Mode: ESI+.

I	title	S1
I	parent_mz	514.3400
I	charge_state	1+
50.9354|39
51.9181|33
58.0659|85 (C3H8N+)
80.9482|47
100.1124|74 (C6H14N+)
236.1498|71 (C10H22NO5+)
261.1863|203
425.6978|50
496.3271|633 (C27H46NO7+ loss of H2O)
514.3381|999 (C27H48NO8+ (precursor))
ID: Best ion formula, uncertain: C27H48NO8+. (p = 0.67). It comes off at 158 s.

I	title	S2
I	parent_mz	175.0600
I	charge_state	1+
55.0549|188 (C4H7+)
57.0339|134 (C3H5O+)
61.0290|177 (C2H5O2+)
69.0338|999 (C4H5O+)
71.0497|177 (C4H7O+)
74.9311|312
81.0338|182 (C5H5O+ loss of C2H6O4)
83.0492|789 (C5H7O+ loss of C2H4O4)
84.9600|178
85.0285|349 (C4H5O2+ loss of C3H6O3)
87.0441|563 (C4H7O2+ loss of C3H4O3)
92.9005|242
92.9498|94
99.0442|225 (C5H7O2+ loss of C2H4O3)
103.0392|103 (C4H7O3+ loss of C3H4O2)
111.0441|348 (C6H7O2+ loss of CH2O2 + H2O)
129.0546|346 (C6H9O3+ loss of CH2O2)
133.9271|341
134.0129|80
147.0654|483 (C6H11O4+ loss of CO)
151.9376|769
175.0609|100 (C7H11O5+ (precursor))
ID: Likely formula C7H10O5 ([M+H]+, ion C7H11O5+). (p = 0.72). It comes off at 158 s.
Chance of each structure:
O=COC1COC2C(O)COC12 as [M+H]+, p=0.41
[2-(3,4-dihydroxyoxolan-2-yl)-2-hydroxyethyl] formate, O=COCC(O)C1OCC(O)C1O as [M+H-H2O]+, p=0.06
3,5,10,11-tetraoxatricyclo[6.2.1.02,6]undecan-7-ol, OC1C2COC(O2)C2OCOC12 as [M+H]+, p=0.06
other, p=0.47

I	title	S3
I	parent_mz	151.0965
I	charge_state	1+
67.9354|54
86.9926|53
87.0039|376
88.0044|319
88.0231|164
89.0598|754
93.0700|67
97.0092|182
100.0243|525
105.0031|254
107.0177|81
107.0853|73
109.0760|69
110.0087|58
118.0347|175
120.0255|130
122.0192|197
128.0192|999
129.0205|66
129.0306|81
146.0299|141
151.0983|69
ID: Composition C6H15O4+; not identified further. Much of the strong signal is not assigned to this ion. It comes off at 159 s.

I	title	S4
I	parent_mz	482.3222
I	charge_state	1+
81.0702|16 (C6H9+)
85.1013|21 (C6H13+)
89.0596|46
96.0682|44
97.0762|53 (C5H9N2+)
109.0758|104 (C6H9N2+)
126.1026|142 (C6H12N3+)
170.0924|387 (C7H12N3O2+)
351.2313|16 (C24H31O2+)
438.3321|25 (C24H44N3O4+ loss of CO2)
482.3221|999 (C25H44N3O6+ (precursor))
ID: Best ion formula, uncertain: C25H44N3O6+. This ion alone may not settle the call. (p = 0.71). It comes off at 161 s.

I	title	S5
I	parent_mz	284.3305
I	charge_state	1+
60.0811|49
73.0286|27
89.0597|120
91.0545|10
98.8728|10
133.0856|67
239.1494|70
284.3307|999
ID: Best ion formula, uncertain: C19H42N+. This spectrum alone may not be enough to confirm it. It comes off at 162 s.

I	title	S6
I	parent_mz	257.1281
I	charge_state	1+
61.9998|46
89.0597|138
99.0805|61 (C6H11O+)
102.0909|61 (C5H12NO+)
113.0597|138 (C6H9O2+)
133.0854|81
184.1111|68 (C13H14N+ loss of C2H3NO2)
201.1360|60
212.1064|78 (C14H14NO+ loss of CH3NO)
228.0898|391 (C13H12N2O2+•)
229.0970|264 (C13H13N2O2+ loss of C2H4)
229.1322|496
239.1189|66 (C15H15N2O+ loss of H2O)
239.1504|103
241.0971|67 (C14H13N2O2+ loss of CH4)
242.1057|411 (C14H14N2O2+•)
257.1276|999 (C15H17N2O2+ (precursor))
ID: Composition C15H17N2O2+; not identified further. (p = 1.00). It comes off at 162 s.

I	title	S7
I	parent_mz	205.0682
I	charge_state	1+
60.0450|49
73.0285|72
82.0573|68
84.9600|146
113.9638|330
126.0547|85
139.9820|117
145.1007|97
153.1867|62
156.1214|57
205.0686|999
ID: Composition C6H14NaO6+; not identified further. This ion alone may not settle the call. It comes off at 162 s.

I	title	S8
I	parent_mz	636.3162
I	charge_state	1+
76.0219|166 (C2H6NS+)
95.0492|145 (C6H7O+)
149.0960|59 (C10H13O+)
162.0219|197 (C5H8NO3S+)
163.1120|81 (C11H15O+)
179.0484|385
193.1226|59 (C12H17O2+)
205.1220|48 (C13H17O2+)
211.1326|104 (C12H19O3+)
223.1324|218 (C13H19O3+)
233.0593|105
275.1992|117
293.2105|999 (C18H29O3+)
294.2136|96
308.0901|346 (C10H18N3O6S+)
ID: Best ion formula, uncertain: C28H50N3O11S+. This ion alone may not settle the call. (p = 0.60). It comes off at 163 s.

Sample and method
Source given for the study: environmental samples
MS platform: Q Exactive
Preparation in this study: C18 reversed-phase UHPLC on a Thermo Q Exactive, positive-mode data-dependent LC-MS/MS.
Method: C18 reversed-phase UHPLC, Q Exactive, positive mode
Title: EMP 500 Metabolomics
Repository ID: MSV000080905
